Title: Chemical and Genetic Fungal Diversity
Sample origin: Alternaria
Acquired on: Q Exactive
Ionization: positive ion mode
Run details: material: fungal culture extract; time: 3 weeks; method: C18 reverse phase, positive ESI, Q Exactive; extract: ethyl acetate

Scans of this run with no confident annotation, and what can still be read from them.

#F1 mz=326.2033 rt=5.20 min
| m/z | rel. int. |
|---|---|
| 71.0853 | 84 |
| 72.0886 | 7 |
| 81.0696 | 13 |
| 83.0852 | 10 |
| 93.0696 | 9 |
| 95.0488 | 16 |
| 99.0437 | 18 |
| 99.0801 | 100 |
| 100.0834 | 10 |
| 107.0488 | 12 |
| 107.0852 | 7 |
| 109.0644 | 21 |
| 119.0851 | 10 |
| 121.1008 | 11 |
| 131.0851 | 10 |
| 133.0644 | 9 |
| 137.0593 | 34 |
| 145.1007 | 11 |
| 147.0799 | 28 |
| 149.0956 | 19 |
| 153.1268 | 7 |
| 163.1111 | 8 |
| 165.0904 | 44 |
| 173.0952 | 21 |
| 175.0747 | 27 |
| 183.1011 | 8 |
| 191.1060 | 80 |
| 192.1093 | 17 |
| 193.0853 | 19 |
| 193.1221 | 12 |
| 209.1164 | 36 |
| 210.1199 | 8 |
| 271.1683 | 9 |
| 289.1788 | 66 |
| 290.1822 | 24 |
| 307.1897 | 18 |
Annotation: Tentative composition C18H29O5+. What was isolated is the M+1 isotope of that ion.

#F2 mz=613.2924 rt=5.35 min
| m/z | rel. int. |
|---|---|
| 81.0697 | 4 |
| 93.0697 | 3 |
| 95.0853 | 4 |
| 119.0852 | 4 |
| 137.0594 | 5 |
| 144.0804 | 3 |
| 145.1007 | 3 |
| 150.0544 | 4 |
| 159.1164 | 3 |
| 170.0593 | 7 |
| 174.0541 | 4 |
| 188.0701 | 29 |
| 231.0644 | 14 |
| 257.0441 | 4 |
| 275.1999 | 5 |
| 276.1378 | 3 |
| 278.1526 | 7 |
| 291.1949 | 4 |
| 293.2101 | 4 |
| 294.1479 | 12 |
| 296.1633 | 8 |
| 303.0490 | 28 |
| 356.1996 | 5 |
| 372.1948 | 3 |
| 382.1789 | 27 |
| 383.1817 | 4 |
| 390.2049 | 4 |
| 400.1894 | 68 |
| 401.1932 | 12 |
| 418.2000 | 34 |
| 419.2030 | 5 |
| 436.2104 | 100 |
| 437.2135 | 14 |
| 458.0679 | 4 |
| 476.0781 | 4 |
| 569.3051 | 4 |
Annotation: Candidate ion formulas, none certain: C33H45N2O7S+ (score 0.25, explains 100%).

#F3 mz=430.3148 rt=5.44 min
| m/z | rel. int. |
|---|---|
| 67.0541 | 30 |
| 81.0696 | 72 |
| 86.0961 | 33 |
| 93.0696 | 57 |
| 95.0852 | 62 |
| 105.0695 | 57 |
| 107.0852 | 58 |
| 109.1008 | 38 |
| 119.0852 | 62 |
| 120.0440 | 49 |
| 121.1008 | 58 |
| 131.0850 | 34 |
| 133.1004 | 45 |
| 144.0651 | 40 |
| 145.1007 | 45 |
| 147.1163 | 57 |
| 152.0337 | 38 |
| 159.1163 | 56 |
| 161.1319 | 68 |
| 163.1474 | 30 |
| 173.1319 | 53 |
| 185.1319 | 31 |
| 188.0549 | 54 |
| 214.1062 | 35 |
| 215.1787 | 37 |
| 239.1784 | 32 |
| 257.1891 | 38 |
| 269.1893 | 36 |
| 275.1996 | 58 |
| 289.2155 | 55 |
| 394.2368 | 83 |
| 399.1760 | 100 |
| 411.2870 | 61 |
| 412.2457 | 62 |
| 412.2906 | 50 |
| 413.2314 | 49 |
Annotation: Tentative composition C23H44NO6+. This ion alone may not settle the call.
Fragment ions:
m/z 67.0541 C5H7+
m/z 81.0696 C6H9+
m/z 86.0961 C5H12N+
m/z 93.0696 C7H9+
m/z 95.0852 C7H11+
m/z 105.0695 C8H9+
m/z 107.0852 C8H11+
m/z 109.1008 C8H13+
m/z 119.0852 C9H11+
m/z 120.0440 C7H6NO+
m/z 131.0850 C10H11+
m/z 133.1004 C10H13+
m/z 144.0651 C6H10NO3+
m/z 145.1007 C11H13+
m/z 147.1163 C11H15+
m/z 152.0337 C7H6NO3+
m/z 159.1163 C12H15+
m/z 161.1319 C12H17+
m/z 163.1474 C12H19+
m/z 173.1319 C13H17+
m/z 185.1319 C14H17+
m/z 188.0549 C7H10NO5+
m/z 214.1062 C10H16NO4+
m/z 215.1787 C16H23+

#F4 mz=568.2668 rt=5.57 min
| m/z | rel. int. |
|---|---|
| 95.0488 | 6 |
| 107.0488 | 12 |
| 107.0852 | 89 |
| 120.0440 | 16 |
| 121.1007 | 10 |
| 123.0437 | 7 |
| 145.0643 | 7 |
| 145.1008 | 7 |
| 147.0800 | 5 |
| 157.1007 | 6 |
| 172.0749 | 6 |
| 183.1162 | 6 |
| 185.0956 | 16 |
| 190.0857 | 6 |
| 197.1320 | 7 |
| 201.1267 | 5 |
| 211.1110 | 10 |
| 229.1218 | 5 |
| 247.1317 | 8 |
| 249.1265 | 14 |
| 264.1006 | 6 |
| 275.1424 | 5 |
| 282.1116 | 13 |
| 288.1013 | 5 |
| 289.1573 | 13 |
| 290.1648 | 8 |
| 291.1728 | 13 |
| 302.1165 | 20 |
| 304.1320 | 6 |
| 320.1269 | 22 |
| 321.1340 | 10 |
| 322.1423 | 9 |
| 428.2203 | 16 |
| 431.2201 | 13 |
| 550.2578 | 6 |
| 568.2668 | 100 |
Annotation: Tentative composition C35H38NO6+.
Fragment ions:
m/z 95.0488 C6H7O+
m/z 107.0488 C7H7O+
m/z 107.0852 C8H11+
m/z 120.0440 C7H6NO+
m/z 123.0437 C7H7O2+
m/z 145.0643 C10H9O+
m/z 145.1008 C11H13+
m/z 147.0800 C10H11O+
m/z 157.1007 C12H13+
m/z 172.0749 C11H10NO+
m/z 183.1162 C14H15+
m/z 185.0956 C13H13O+
m/z 190.0857 C11H12NO2+
m/z 197.1320 C15H17+
m/z 201.1267 C14H17O+
m/z 211.1110 C15H15O+
m/z 229.1218 C15H17O2+
m/z 247.1317 C15H19O3+
m/z 249.1265 C18H17O+
m/z 264.1006 C17H14NO2+
m/z 275.1424 C20H19O+
m/z 282.1116 C17H16NO3+
m/z 288.1013 C19H14NO2+
m/z 289.1573 C21H21O+
m/z 291.1728 C21H23O+
m/z 302.1165 C20H16NO2+
m/z 304.1320 C20H18NO2+
m/z 320.1269 C20H18NO3+
m/z 321.1340 C20H19NO3+•
m/z 322.1423 C20H20NO3+
m/z 428.2203 C28H30NO3+
m/z 431.2201 C28H31O4+
m/z 550.2578 C35H36NO5+ loss of H2O
m/z 568.2668 precursor

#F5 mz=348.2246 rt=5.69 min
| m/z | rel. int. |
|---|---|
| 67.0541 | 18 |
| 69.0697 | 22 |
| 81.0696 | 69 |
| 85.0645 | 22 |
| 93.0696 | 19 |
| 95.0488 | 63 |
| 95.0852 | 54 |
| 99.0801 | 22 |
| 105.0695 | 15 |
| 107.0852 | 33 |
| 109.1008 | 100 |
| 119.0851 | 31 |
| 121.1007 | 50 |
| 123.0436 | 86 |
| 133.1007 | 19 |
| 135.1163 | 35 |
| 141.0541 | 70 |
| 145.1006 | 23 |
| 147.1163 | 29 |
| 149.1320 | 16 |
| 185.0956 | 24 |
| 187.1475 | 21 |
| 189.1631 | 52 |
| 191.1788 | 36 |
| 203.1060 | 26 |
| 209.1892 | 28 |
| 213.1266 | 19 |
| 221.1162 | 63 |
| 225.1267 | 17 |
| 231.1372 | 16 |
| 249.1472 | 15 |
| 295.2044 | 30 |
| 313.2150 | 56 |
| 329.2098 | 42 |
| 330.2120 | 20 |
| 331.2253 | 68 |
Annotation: Low-mass fragments fit 149.1320 C11H17+, 147.1163 C11H15+, 145.1006 C11H13+, 141.0541 C7H9O3+, 135.1163 C10H15+, 133.1007 C10H13+, 123.0436 C7H7O2+, 119.0851 C9H11+, 109.1008 C8H13+, 107.0852 C8H11+, 105.0695 C8H9+, 99.0801 C6H11O+, 95.0852 C7H11+, 95.0488 C6H7O+, 93.0696 C7H9+, 85.0645 C5H9O+, 81.0696 C6H9+, 69.0697 C5H9+, 67.0541 C5H7+. Candidate ion formulas, none certain: C17H31N3NaO3+ (score 0.10, explains 77%).

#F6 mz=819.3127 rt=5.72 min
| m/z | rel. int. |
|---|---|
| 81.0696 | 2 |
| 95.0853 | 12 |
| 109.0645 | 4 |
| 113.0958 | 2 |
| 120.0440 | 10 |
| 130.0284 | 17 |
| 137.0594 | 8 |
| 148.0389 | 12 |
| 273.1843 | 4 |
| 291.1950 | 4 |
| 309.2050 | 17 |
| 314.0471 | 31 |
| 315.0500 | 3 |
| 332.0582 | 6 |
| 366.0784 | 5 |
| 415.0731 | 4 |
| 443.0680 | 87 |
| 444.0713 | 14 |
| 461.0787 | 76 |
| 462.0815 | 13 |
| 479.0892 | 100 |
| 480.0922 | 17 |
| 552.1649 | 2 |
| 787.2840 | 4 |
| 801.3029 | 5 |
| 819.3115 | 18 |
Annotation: Low-mass fragments fit 137.0594 C8H9O2+, 95.0853 C7H11+.

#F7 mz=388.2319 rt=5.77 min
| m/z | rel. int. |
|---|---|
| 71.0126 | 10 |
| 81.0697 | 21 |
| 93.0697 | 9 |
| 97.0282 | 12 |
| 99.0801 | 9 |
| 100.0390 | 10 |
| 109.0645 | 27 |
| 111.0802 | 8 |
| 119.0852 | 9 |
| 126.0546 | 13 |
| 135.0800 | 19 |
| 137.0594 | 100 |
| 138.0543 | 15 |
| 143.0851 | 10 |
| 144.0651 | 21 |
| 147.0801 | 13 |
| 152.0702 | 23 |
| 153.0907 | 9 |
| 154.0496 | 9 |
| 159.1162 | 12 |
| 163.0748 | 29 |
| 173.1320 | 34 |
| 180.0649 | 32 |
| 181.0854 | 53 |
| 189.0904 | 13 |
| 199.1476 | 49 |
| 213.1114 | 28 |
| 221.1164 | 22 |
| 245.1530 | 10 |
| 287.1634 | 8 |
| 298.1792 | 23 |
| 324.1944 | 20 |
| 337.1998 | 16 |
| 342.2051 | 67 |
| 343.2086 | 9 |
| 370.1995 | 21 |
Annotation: Low-mass fragments fit 173.1320 C13H17+, 159.1162 C12H15+, 154.0496 C7H8NO3+, 153.0907 C9H13O2+, 152.0702 C8H10NO2+, 144.0651 C6H10NO3+, 143.0851 C11H11+, 138.0543 C7H8NO2+, 135.0800 C9H11O+, 126.0546 C6H8NO2+, 119.0852 C9H11+, 111.0802 C7H11O+, 109.0645 C7H9O+, 100.0390 C4H6NO2+, 99.0801 C6H11O+, 97.0282 C5H5O2+, 93.0697 C7H9+, 81.0697 C6H9+, 71.0126 C3H3O2+.

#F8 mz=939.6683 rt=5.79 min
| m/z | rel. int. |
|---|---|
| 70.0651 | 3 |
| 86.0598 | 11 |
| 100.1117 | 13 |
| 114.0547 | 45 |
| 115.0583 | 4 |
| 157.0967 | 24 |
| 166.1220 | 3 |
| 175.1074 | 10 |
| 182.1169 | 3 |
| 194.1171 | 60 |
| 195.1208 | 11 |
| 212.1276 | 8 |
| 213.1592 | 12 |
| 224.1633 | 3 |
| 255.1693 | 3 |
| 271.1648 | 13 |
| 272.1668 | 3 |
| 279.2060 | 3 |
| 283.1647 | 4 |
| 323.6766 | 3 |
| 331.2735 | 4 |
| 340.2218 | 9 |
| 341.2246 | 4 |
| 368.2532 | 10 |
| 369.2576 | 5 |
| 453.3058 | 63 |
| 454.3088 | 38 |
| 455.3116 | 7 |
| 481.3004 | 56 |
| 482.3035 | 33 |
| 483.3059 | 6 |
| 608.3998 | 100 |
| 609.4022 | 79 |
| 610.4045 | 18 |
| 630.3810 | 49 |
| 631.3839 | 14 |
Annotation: Low-mass fragments fit 157.0967 C7H13N2O2+, 114.0547 C5H8NO2+, 100.1117 C6H14N+, 86.0598 C4H8NO+.
